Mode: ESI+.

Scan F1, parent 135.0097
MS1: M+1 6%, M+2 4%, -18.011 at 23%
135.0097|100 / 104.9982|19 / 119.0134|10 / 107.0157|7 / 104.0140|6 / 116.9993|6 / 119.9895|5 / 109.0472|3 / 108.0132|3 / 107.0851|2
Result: Mass differences fit H2O to 116.9993, CO to 107.0157, CH2O to 104.9982. Observed at 9.1 min. Energy setting: 8.

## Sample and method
Source: Homo sapiens
Acquired on: Agilent 6550 QTOF
This injection: clinical group: unexplained infertility; method: HILIC positive mode; material: follicular fluid; fertility status: UI; sample source: Follicular fluid
Project: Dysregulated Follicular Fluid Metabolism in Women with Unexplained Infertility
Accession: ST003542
